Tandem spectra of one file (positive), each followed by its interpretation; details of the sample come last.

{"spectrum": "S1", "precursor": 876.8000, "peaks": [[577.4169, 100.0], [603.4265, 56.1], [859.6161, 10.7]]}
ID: The ion is C55H106NO6+. This scan alone may not settle the call. Much of the strong signal is not assigned to this ion. RT = 28.8 min

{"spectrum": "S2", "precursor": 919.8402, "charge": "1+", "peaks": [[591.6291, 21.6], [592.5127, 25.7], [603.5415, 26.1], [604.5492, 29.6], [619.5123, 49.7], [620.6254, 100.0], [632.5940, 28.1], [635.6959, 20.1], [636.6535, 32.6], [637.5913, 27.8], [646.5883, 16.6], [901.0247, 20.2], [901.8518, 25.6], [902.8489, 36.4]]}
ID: The ion is C57H111N2O6+. Another ion of the same compound would help confirm this. RT = 28.6 min

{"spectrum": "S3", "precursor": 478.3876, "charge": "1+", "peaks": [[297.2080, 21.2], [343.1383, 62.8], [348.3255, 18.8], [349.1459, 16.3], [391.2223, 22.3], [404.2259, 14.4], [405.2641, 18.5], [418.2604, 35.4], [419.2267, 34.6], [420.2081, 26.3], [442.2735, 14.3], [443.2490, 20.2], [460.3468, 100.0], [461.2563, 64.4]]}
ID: Best ion formula, uncertain: C29H52NO4+. Much of the strong signal is not assigned to this ion. RT = 29.3 min

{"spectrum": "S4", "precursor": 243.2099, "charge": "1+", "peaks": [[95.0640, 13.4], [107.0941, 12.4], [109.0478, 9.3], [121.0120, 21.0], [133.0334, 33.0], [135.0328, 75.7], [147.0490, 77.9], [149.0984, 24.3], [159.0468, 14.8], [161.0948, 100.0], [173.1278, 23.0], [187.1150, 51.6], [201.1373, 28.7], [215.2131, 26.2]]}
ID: The ion is C18H27+. This scan alone may not settle the call. Much of the strong signal is not assigned to this ion. RT = 29.0 min

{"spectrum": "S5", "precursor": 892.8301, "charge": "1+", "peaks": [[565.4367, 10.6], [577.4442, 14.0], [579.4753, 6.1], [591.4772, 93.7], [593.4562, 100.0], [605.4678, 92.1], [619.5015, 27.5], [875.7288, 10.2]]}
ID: Best ion formula, uncertain: C56H110NO6+. Much of the strong signal is not assigned to this ion. RT = 28.7 min

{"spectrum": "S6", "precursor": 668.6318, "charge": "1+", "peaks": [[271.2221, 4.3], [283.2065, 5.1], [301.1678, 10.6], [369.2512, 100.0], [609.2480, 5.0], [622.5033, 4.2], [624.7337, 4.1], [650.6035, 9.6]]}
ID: The ion is C45H82NO2+. This scan alone may not settle the call. Much of the strong signal is not assigned to this ion. RT = 29.0 min

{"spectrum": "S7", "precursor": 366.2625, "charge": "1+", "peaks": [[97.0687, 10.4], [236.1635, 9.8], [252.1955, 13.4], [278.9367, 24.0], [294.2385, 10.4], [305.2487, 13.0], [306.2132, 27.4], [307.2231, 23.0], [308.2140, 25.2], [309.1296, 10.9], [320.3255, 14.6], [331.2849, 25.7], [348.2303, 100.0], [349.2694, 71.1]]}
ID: Best ion formula, uncertain: C21H36NO4+. Much of the strong signal is not assigned to this ion. RT = 29.5 min

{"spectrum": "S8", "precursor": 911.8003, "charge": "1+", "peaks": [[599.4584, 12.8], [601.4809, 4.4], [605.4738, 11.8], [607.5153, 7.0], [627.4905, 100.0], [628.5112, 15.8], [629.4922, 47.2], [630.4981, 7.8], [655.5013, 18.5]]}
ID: The ion is C57H108NaO6+. This scan alone may not settle the call. RT = 29.1 min

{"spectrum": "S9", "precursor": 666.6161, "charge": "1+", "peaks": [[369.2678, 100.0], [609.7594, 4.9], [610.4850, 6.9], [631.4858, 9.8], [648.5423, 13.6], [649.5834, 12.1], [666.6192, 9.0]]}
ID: The ion is C45H80NO2+. This scan alone may not settle the call. RT = 28.7 min

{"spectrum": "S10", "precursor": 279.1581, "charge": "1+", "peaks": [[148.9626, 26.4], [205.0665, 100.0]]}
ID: Best ion formula, uncertain: C16H23O4+. Much of the strong signal is not assigned to this ion. RT = 29.6 min

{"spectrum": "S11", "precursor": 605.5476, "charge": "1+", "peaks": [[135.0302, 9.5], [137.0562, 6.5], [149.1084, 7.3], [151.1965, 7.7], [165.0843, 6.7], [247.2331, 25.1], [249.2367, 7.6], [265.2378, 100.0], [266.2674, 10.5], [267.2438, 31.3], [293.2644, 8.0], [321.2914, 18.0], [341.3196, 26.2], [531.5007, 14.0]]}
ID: The ion is C39H73O4+. This scan alone may not settle the call. Much of the strong signal is not assigned to this ion. RT = 28.6 min

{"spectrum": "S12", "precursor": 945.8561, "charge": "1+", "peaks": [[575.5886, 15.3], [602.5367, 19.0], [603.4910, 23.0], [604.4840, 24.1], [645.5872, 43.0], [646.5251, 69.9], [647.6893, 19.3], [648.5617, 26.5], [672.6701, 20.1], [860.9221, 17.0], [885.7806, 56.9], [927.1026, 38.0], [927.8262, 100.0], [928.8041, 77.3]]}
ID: Best ion formula, uncertain: C59H113N2O6+. Another ion of the same compound would help confirm this. RT = 28.6 min

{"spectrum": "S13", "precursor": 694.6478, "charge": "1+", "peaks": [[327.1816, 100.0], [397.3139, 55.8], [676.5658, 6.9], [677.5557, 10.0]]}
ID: Best ion formula, uncertain: C47H84NO2+. This scan alone may not settle the call. Much of the strong signal is not assigned to this ion. RT = 28.8 min

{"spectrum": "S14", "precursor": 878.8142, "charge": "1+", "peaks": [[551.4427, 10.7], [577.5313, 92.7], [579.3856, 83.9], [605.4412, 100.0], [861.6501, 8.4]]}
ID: Best ion formula, uncertain: C55H108NO6+. Much of the strong signal is not assigned to this ion. RT = 28.5 min

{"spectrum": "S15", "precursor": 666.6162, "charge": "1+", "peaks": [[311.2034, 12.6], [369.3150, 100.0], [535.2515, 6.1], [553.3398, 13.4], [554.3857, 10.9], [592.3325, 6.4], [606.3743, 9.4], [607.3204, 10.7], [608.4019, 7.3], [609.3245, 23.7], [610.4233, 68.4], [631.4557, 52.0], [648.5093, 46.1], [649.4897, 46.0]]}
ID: Best ion formula, uncertain: C45H80NO2+. This scan alone may not settle the call. Much of the strong signal is not assigned to this ion. RT = 29.2 min

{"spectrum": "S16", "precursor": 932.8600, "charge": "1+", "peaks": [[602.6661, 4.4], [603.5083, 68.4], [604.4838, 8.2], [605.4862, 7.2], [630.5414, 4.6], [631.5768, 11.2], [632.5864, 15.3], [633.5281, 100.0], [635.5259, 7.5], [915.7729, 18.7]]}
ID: The ion is C59H114NO6+. This scan alone may not settle the call. RT = 28.6 min

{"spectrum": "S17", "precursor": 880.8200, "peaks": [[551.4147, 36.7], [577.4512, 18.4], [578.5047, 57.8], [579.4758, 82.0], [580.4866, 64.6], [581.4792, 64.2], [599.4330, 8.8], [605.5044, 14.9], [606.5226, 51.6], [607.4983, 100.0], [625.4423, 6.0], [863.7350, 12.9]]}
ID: The ion is C55H108NO6+. What was isolated is the M+2 isotope of that ion. RT = 28.7 min

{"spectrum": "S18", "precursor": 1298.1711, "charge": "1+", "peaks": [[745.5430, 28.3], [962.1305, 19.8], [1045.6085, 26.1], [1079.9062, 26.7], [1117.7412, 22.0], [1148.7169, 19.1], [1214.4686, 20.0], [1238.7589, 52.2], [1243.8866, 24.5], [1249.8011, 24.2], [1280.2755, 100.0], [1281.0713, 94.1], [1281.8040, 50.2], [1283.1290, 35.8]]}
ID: Best ion formula, uncertain: C90H153O4+. Another ion of the same compound would help confirm this. RT = 29.1 min

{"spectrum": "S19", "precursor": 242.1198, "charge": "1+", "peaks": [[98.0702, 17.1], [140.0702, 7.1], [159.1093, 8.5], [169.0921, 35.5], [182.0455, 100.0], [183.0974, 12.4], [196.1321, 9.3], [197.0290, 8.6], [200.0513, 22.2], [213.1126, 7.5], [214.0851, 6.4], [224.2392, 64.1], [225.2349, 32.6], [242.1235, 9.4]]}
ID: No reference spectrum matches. Formula: undetermined. Fragments with one fitting formula: 140.0702 C7H10NO2+. RT = 29.3 min

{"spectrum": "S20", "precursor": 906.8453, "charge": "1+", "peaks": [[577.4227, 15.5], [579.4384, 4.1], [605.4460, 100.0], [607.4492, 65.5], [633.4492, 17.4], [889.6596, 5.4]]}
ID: Best ion formula, uncertain: C57H112NO6+. Much of the strong signal is not assigned to this ion. RT = 29.3 min

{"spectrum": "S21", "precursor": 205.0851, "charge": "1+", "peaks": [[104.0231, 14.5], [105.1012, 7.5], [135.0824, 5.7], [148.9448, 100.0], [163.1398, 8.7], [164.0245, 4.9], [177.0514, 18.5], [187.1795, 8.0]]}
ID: The ion is C12H13O3+. This scan alone may not settle the call. Much of the strong signal is not assigned to this ion. RT = 28.8 min

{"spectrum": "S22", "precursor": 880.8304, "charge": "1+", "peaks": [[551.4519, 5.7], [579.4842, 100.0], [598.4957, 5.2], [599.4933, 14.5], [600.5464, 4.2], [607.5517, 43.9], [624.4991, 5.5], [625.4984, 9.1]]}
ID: The ion is C55H110NO6+. Much of the strong signal is not assigned to this ion. RT = 29.3 min

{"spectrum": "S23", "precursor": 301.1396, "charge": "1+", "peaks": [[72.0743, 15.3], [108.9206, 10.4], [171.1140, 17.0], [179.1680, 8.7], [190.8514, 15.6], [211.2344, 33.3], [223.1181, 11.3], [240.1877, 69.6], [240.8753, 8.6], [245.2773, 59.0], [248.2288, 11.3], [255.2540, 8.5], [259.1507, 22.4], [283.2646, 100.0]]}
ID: Best ion formula, uncertain: C16H22NaO4+. This scan alone may not settle the call. RT = 29.1 min

{"spectrum": "S24", "precursor": 1019.9486, "charge": "1+", "peaks": [[95.0853, 9.8, "C7H11+"], [109.1010, 7.7, "C8H13+"], [121.1009, 6.5, "C9H13+"], [135.1166, 11.9, "C10H15+"], [147.1167, 14.5, "C11H15+"], [149.1324, 10.5, "C11H17+"], [161.1324, 13.2, "C12H17+"], [163.1481, 6.4, "C12H19+"], [175.1479, 7.1, "C13H19+"], [369.3513, 35.1, "C27H45+"], [689.6227, 7.5, "C48H81O2+"], [697.6630, 6.5, "C51H85+"], [737.6940, 12.9, "C54H89+"], [1019.9502, 100.0, "precursor"]]}
ID: Best ion formula, uncertain: C72H123O2+. This scan alone may not settle the call. RT = 28.9 min.
Possible structures for C72H122O2 [M+H]+ (probability): CC(C)CCCC(C)C1CCC2C3CC=C4CC(CCCCCCCCC=CCCCCCCCC(=O)OC5CCC6(C)C(=CCC7C6CCC6(C)C(C(C)CCCC(C)C)CCC76)C5)CCC4(C)C3CCC12C, p=0.25; something else, p=0.75

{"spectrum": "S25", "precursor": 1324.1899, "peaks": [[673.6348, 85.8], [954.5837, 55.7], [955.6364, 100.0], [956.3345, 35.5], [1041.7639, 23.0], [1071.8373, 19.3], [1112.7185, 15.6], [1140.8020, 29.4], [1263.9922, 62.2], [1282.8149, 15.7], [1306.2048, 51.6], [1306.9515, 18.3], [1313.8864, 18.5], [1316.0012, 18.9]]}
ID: Best ion formula, uncertain: C90H156NaO4+. Another ion of the same compound would help confirm this. Much of the strong signal is not assigned to this ion. RT = 29.0 min

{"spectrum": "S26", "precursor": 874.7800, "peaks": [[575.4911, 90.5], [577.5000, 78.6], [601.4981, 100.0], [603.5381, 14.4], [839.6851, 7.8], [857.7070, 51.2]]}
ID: Best ion formula, uncertain: C55H104NO6+. Much of the strong signal is not assigned to this ion. RT = 29.4 min

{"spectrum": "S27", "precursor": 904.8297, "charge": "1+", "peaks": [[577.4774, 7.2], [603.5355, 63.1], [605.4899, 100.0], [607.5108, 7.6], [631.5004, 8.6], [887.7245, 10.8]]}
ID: Best ion formula, uncertain: C57H110NO6+. Much of the strong signal is not assigned to this ion. RT = 28.6 min

{"spectrum": "S28", "precursor": 878.8100, "charge": "1+", "peaks": [[95.0853, 19.3, "C7H11+"], [97.1009, 8.3, "C7H13+"], [109.1010, 13.5, "C8H13+"], [111.1168, 5.1, "C8H15+"], [121.1011, 6.3, "C9H13+"], [123.1167, 7.9, "C9H15+"], [135.1166, 6.7, "C10H15+"], [239.2366, 7.0, "C16H31O+"], [265.2524, 15.8, "C18H33O+"], [577.5183, 71.6, "C37H69O4+"], [578.5223, 42.7], [579.5308, 100.0], [604.5385, 20.7], [605.5481, 83.4, "C39H73O4+"]]}
ID: The ion is C55H108NO6+. Likely class: Glycerolipids. RT = 28.8 min

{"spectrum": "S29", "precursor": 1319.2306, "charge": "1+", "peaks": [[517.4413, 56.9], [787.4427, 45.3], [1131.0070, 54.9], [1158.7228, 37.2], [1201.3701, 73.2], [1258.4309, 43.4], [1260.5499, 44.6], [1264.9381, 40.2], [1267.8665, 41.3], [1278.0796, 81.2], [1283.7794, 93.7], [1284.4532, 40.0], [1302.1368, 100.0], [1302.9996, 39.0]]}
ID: The ion is C90H160NO4+. Another ion of the same compound would help confirm this. Much of the strong signal is not assigned to this ion. RT = 28.9 min

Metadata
Sample origin: Homo sapiens
MS platform: LTQ Velos ETD
Study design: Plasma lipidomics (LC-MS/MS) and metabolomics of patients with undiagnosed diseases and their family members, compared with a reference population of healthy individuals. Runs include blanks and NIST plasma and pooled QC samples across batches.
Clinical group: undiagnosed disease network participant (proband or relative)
Method: LC-MS/MS lipidomics, positive mode
Material: blood plasma
Study: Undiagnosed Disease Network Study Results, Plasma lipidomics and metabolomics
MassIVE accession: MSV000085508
